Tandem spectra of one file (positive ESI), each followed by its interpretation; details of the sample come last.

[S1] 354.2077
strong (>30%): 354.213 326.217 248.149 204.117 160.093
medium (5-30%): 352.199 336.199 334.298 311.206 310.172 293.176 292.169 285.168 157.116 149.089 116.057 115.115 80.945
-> Tentative composition C15H32NO8+. A better scan would help confirm this. Much of the strong signal is not assigned to this ion. It comes off at 134 s.

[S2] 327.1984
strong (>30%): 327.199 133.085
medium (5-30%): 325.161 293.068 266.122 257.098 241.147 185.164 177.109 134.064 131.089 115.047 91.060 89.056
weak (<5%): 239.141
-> [M+H]+ of C18H30O3S; a weak lead is Dodecylbenzenesulfonic acid, CCCCCCCCCCCCc1ccc(S(=O)(=O)O)cc1 or something close to it. It comes off at 136 s.

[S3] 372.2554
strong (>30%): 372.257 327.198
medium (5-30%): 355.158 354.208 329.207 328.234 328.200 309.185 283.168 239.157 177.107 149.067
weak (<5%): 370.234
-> Tentative formulas, best first: C23H34NO3+, score 0.21. Neutral losses: C2H7N to 327.198. It comes off at 138 s.

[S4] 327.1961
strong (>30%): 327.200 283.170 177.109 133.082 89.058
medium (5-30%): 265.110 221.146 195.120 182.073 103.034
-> Tentative composition C18H31O3S+. A better scan would help confirm this. It comes off at 134 s.

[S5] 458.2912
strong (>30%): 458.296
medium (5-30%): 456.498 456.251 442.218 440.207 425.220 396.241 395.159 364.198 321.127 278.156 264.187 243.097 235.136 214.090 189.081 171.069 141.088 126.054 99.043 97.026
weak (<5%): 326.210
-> Tentative composition C20H44NO10+. A better scan would help confirm this. It comes off at 137 s.

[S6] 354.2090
strong (>30%): 354.209 [precursor] 248.147 [C11H22NO5+] 204.121 [C9H18NO4+]
medium (5-30%): 352.141 337.196 336.191 308.215 308.170 [C13H26NO7+] 292.149 290.152 277.089 264.176 249.151 205.121 [C13H17O2+] 176.136 160.097 [C7H14NO3+] 131.046 116.071 [C5H10NO2+]
-> Likely formula C15H31NO8 ([M+H]+, ion C15H32NO8+). A better scan would help confirm this. It comes off at 135 s.

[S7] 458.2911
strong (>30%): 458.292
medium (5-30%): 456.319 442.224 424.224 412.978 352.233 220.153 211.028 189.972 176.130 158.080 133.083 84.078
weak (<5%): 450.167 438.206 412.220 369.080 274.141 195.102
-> Tentative composition C20H44NO10+. A better scan would help confirm this. It comes off at 134 s.

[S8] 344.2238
strong (>30%): 327.200 [C14H31O8+]
medium (5-30%): 344.227 [precursor] 328.204 177.112 [C8H17O4+] 133.083 89.058 [C4H9O2+]
weak (<5%): 239.146 221.134
-> Tentative composition C14H34NO8+. Another ion of the same compound would help confirm this. It comes off at 136 s.

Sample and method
Species: Homo sapiens
Instrument: maXis
Preparation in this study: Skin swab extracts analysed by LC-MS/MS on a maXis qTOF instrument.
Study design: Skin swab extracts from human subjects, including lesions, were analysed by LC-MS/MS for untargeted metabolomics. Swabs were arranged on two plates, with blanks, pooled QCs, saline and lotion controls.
Run details: material: skin swab extract
Project: skin swabs
Repository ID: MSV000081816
